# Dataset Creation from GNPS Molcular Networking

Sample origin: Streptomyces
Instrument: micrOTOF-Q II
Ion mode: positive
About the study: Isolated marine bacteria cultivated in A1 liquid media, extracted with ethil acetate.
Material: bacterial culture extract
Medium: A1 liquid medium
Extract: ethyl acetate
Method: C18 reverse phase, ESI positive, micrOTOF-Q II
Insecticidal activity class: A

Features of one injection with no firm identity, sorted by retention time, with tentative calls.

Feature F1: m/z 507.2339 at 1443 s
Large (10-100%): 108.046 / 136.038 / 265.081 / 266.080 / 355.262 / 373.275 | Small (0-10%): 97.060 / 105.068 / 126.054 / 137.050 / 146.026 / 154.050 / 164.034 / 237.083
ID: Ion C25H35N2O9+, likely [M+H]+ of C25H34N2O9; structure open. Class: Benzene and substituted derivatives.
Ranked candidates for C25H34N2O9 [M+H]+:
15% CCCC1C(=O)OC(C)C(NC(=O)c2cccc(NC=O)c2O)C(=O)OC(C)C1OC(=O)CC(C)C
12% Antimycin A4, CCCCC1C(=O)OC(C)C(NC(=O)c2cccc(NC=O)c2O)C(=O)OC(C)C1OC(=O)CCC
7% CCCCC1C(=O)OC(C)C(NC(=O)c2cccc(NC=O)c2O)C(=O)OCC1OC(=O)CC(C)C
4% CCCCC1C(=O)OC(C)C(NC(=O)c2cccc(NC=O)c2O)C(=O)OC(C)C1OCC1COC1
3% CCCCC1C(=O)OC(C)C(NC(=O)c2cccc(NC=O)c2O)C(=O)OC(C)C1CCCC(=O)O
59% other
Peak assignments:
105.068 C8H9+
126.054 C6H8NO2+
136.038 C7H6NO2+
154.050 C7H8NO3+
164.034 C8H6NO3+
265.081 C12H13N2O5+
266.080 C16H12NO3+

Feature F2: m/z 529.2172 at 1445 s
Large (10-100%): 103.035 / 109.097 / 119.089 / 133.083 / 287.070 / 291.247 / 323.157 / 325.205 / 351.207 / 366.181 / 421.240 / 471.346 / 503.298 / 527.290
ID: Ion formula probably C25H34N2NaO9+. Another ion of the same compound would help confirm this.

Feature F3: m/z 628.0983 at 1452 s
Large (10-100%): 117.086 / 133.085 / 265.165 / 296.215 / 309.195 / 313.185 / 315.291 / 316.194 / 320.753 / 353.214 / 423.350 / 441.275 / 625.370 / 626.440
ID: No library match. Formula: undetermined.

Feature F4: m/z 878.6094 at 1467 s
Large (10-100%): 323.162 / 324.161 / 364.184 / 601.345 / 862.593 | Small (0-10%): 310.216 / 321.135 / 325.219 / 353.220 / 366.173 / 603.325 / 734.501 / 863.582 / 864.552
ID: Ion formula probably C42H88NO17+. The call may need more than this one scan.
Peak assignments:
310.216 C21H28NO+
323.162 C21H23O3+
325.219 C15H33O7+
366.173 C15H28NO9+

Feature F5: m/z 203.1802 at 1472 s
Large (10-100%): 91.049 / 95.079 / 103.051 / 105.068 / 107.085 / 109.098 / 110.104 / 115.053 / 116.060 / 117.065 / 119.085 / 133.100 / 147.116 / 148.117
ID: Ion formula probably C15H23+. The call may need more than this one scan. Some main peaks are unassigned, so the spectrum may be mixed.

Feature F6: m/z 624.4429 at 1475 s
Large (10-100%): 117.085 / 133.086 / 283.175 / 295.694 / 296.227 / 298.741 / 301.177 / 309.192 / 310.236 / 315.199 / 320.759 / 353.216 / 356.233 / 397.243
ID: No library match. Ranked ion formulas (unconfirmed): C35H63NO6P+ 0.13.

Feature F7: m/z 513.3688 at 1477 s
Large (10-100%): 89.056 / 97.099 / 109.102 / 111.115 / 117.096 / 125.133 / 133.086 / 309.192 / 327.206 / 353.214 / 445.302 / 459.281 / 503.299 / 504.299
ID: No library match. Formula: undetermined. Precursor loses C5H8 to 445.302. By mass alone: 125.133 C9H17+, 111.115 C8H15+, 109.102 C8H13+, 97.099 C7H13+.

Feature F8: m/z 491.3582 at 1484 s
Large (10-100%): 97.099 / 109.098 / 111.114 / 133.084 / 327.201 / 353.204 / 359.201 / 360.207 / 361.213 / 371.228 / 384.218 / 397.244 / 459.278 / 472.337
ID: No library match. Formula: undetermined. By mass alone: 97.099 C7H13+.

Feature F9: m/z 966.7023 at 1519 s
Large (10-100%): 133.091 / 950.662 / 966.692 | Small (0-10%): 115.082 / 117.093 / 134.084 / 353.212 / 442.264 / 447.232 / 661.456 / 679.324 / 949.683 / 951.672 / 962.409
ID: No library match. Formula: undetermined.

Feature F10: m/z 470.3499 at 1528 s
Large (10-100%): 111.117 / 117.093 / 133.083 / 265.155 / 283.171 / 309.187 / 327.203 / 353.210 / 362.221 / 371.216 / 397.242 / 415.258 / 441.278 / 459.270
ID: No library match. Formula: undetermined. By mass alone: 111.117 C8H15+.

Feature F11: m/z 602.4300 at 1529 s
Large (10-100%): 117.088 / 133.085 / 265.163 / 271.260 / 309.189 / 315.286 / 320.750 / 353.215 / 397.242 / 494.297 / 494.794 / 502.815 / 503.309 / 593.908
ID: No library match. Ranked ion formulas (unconfirmed): C32H60NO9+ 0.19.

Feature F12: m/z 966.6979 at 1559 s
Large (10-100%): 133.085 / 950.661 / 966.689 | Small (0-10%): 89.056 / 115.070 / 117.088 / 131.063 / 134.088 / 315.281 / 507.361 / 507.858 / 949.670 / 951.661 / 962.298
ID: Ion formula probably C47H100NO18+.
Peak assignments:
133.085 C6H13O3+
949.670 C47H97O18+
950.661 C46H96NO18+
966.689 C47H100NO18+ precursor

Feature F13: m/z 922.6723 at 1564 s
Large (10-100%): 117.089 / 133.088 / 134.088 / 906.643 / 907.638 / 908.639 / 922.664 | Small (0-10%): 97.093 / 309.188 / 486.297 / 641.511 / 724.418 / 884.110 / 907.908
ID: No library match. Formula: undetermined.

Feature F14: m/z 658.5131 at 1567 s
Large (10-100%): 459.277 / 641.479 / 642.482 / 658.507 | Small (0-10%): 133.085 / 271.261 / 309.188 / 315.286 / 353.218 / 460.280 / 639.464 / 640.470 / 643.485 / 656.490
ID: Ion formula probably C33H72NO11+. Class: Organooxygen compounds.
Peak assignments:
133.085 C6H13O3+
271.261 C17H35O2+
309.188 C14H29O7+
315.286 C19H39O3+
459.277 C20H43O11+
641.479 C33H69O11+
658.507 C33H72NO11+ precursor

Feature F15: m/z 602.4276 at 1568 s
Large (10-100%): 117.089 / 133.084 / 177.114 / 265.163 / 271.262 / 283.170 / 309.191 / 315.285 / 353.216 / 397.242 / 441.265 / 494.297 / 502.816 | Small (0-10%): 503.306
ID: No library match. Ranked ion formulas (unconfirmed): C32H60NO9+ 0.27.

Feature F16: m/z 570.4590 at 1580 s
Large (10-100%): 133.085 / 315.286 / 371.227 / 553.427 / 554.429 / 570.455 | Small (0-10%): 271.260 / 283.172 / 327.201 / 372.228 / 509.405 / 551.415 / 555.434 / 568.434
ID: Ion C29H64NO9+, likely [M+NH4]+ of C29H60O9; structure open. Class: Organooxygen compounds.
Ranked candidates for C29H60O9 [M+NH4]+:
24% CCCCCCCCCCCCCOCCOCCOCCOCCOCCOCCOCCOCCO
76% other
Peak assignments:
133.085 C6H13O3+
271.260 C17H35O2+
283.172 C12H27O7+
327.201 C14H31O8+
371.227 C16H35O9+
553.427 C29H61O9+
570.455 C29H64NO9+ precursor

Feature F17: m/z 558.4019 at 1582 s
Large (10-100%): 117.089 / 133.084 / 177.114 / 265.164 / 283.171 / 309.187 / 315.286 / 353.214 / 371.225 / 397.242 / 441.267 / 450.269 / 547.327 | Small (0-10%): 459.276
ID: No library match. Ranked ion formulas (unconfirmed): C30H56NO8+ 0.25.

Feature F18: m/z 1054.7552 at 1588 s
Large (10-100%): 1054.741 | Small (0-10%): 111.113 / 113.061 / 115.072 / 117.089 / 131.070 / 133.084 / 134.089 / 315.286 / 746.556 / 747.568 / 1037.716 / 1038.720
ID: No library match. Formula: undetermined. Precursor loses NH3 to 1037.716. By mass alone: 113.061 C6H9O2+.

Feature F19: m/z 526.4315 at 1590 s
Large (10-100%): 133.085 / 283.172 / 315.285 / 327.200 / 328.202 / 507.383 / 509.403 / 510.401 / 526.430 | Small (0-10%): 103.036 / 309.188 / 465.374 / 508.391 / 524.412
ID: Ion formula probably C27H60NO8+. Class: Organooxygen compounds.
Peak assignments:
283.172 C12H27O7+
327.200 C14H31O8+
465.374 C25H53O7+
509.403 C27H57O8+
510.401 C26H56NO8+
526.430 C27H60NO8+ precursor

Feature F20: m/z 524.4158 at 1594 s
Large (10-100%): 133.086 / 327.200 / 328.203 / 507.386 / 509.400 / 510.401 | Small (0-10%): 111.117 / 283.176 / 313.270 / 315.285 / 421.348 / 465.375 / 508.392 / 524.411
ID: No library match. Ranked ion formulas (unconfirmed): C31H58NO3S+ 0.22. Precursor loses NH3 to 507.386. By mass alone: 111.117 C8H15+.

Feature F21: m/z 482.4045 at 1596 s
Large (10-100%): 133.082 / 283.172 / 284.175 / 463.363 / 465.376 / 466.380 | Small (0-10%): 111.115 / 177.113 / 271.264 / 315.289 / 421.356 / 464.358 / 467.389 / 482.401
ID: Ion formula probably C25H56NO7+. The call may need more than this one scan.
Ranked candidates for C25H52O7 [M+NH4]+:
16% CCCCCCCCCCCCCOCCOCCOCCOCCOCCOCCO
6% CCCCCCCCCCCC(C)OCCOCCOCCOCCOCCOCCO (in silico)
78% other
Peak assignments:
111.115 C8H15+
283.172 C12H27O7+
465.376 C25H53O7+

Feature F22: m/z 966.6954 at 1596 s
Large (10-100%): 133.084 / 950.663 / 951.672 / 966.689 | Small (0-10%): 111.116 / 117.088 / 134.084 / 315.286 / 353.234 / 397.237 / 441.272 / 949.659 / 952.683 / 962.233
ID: Ion formula probably C47H100NO18+.
Peak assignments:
111.116 C8H15+
133.084 C6H13O3+
315.286 C19H39O3+
949.659 C47H97O18+
950.663 C46H96NO18+
966.689 C47H100NO18+ precursor

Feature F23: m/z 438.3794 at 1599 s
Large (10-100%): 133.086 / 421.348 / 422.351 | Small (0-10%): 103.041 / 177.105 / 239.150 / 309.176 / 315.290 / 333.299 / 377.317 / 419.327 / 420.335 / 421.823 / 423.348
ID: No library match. Ranked ion formulas (unconfirmed): C30H48NO+ 0.15. Precursor loses NH3 to 421.348.

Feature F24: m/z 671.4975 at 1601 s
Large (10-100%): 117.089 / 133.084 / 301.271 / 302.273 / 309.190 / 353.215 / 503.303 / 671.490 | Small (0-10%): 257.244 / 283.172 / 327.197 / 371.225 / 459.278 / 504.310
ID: [M+H]+ of C34H70O12; a weak lead is CCCCCCCCCCCCOCCOCCOCCOCCOCCOCCOCCOCCOCCOCCOCCO or something close to it. Class: Organooxygen compounds.
Ranked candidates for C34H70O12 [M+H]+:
26% CCCCCCCCCCCCOCCOCCOCCOCCOCCOCCOCCOCCOCCOCCOCCO
74% other
Peak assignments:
117.089 C6H13O2+
133.084 C6H13O3+
257.244 C16H33O2+
283.172 C12H27O7+
301.271 C18H37O3+
309.190 C14H29O7+
353.215 C16H33O8+
371.225 C16H35O9+
459.278 C20H43O11+
503.303 C22H47O12+
671.490 C34H71O12+ precursor

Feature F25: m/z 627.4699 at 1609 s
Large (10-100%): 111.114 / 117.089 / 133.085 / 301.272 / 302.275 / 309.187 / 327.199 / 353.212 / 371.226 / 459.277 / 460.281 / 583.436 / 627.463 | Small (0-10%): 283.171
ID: Ion C32H67O11+, likely [M+H]+ of C32H66O11; structure open.
Ranked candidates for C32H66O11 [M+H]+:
44% CCCCCCCCCCCCOCCOCCOCCOCCOCCOCCOCCOCCOCCOCCO
8% CC(C)CC(C)CC(CC(C)C)OCCOCCOCCOCCOCCOCCOCCOCCOCCOCCO
48% other
Peak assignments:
117.089 C6H13O2+
133.085 C6H13O3+
301.272 C18H37O3+
309.187 C14H29O7+
327.199 C14H31O8+
353.212 C16H33O8+
371.226 C16H35O9+
459.277 C20H43O11+
583.436 C30H63O10+
627.463 C32H67O11+ precursor

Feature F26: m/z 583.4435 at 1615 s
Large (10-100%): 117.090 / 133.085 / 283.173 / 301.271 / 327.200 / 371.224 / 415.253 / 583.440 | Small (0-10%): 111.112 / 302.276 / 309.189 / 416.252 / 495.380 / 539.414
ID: Likely Polidocanol, CCCCCCCCCCCCOCCOCCOCCOCCOCCOCCOCCOCCOCCO or a close isomer (C30H62O10, [M+H]+). Class: Organooxygen compounds.
Ranked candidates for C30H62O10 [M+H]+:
46% Polidocanol, CCCCCCCCCCCCOCCOCCOCCOCCOCCOCCOCCOCCOCCO
54% other
Peak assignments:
117.090 C6H13O2+
133.085 C6H13O3+
283.173 C12H27O7+
301.271 C18H37O3+
309.189 C14H29O7+
327.200 C14H31O8+
371.224 C16H35O9+
415.253 C18H39O10+
539.414 C28H59O9+
583.440 C30H63O10+ precursor

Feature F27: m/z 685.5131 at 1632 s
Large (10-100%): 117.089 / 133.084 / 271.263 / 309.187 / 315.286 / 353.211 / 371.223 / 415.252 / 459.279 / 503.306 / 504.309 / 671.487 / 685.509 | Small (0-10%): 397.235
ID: Ion formula probably C35H73O12+.
Peak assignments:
117.089 C6H13O2+
133.084 C6H13O3+
271.263 C17H35O2+
309.187 C14H29O7+
315.286 C19H39O3+
415.252 C18H39O10+
459.279 C20H43O11+
503.306 C22H47O12+
671.487 C34H71O12+
685.509 C35H73O12+ precursor

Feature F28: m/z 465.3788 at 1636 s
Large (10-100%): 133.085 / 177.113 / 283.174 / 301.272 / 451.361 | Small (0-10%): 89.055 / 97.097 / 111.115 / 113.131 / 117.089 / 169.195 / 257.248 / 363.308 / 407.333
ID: Ion C25H53O7+, likely [M+H]+ of C25H52O7; structure open.
Ranked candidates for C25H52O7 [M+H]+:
18% CCCCCCCCCCCCCOCCOCCOCCOCCOCCOCCO
4% CC(C)CCCCCCCCCCOCCOCCOCCOCCOCCOCCO
78% other
Peak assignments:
111.115 C8H15+
117.089 C6H13O2+
169.195 C12H25+
283.174 C12H27O7+
301.272 C18H37O3+
363.308 C20H43O5+
407.333 C22H47O6+
451.361 C24H51O7+

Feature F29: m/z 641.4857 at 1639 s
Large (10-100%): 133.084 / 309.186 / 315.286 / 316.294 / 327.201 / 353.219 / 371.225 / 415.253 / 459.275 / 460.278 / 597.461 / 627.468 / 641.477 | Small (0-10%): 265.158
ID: Ion formula probably C33H69O11+.
Ranked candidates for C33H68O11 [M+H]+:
20% C13-Alcohol-10-ethoxylate, CCCCCCCCCCCCCOCCOCCOCCOCCOCCOCCOCCOCCOCCOCCO
5% CCCCCCCCCCCC(C)OCCOCCOCCOCCOCCOCCOCCOCCOCCOCCO
75% other
Peak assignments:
133.084 C6H13O3+
265.158 C19H21O+
315.286 C19H39O3+
327.201 C14H31O8+
353.219 C16H33O8+
371.225 C16H35O9+
415.253 C18H39O10+
459.275 C20H43O11+
597.461 C31H65O10+
627.468 C32H67O11+
641.477 C33H69O11+ precursor
